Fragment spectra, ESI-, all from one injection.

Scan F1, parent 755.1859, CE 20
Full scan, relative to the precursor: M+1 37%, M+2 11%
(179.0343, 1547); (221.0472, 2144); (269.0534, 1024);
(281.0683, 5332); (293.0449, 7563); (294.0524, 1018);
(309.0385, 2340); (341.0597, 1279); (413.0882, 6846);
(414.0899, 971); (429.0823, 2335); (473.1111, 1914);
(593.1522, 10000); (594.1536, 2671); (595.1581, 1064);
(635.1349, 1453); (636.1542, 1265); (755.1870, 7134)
Likely Isoorientin 2''-[p-coumaroyl-(->6)-glucoside], O=C(C=Cc1ccc(O)cc1)OCC1OC(OC2C(c3c(O)cc4oc(-c5ccc(O)c(O)c5)cc(=O)c4c3O)OC(CO)C(O)C2O)C(O)C(O)C1O or a close isomer (C36H36O18, [M-H]-). Class: Flavonoids. A better scan would help confirm this. Retention 0.2 min.
Peak assignments: 755.1870 = C36H35O18- precursor; 635.1349 = C32H27O14-; 593.1522 = C27H29O15-; 429.0823 = C21H17O10-; 413.0882 = C21H17O9-; 309.0385 = C17H9O6-; 293.0449 = C17H9O5-; 281.0683 = C13H13O7-; 269.0534 = C8H13O10-; 221.0472 = C11H9O5-; 179.0343 = C9H7O4-
Ranked candidates for C36H36O18 [M-H]-: 0.19 O=C(C=Cc1ccc(O)c(O)c1)OCC1OC(OC2C(c3c(O)cc4oc(-c5ccc(O)cc5)cc(=O)c4c3O)OC(CO)C(O)C2O)C(O)C(O)C1O; 0.08 O=C(C=Cc1ccc(O)c(O)c1)OCC1OC(OC2C(c3c(O)cc(O)c4c(=O)cc(-c5ccc(O)cc5)oc34)OC(CO)C(O)C2O)C(O)C(O)C1O (in silico); 0.04 Isoorientin 2''-[p-coumaroyl-(->6)-glucoside], O=C(C=Cc1ccc(O)cc1)OCC1OC(OC2C(c3c(O)cc4oc(-c5ccc(O)c(O)c5)cc(=O)c4c3O)OC(CO)C(O)C2O)C(O)C(O)C1O; 0.69 not listed

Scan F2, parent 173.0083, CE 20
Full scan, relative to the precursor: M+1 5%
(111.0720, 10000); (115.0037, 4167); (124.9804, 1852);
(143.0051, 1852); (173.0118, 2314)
Ion formula probably C6H5O6-. Much of the strong signal is not assigned to this ion. Retention 0.3 min.

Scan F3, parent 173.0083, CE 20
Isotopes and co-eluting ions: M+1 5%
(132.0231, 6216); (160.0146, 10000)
Ion formula probably C6H5O6-. A better scan would help confirm this. Much of the strong signal is not assigned to this ion. Retention 0.3 min.

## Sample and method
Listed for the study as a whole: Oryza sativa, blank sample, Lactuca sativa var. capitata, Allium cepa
Instrument: Waters Xevo G2 Q-Tof
Run details: organism: Cucumis melo var. makuwa; cultivar: Kintaro; tissue: leaf, stem; growth med: soil (promix and vermiculite)
Title: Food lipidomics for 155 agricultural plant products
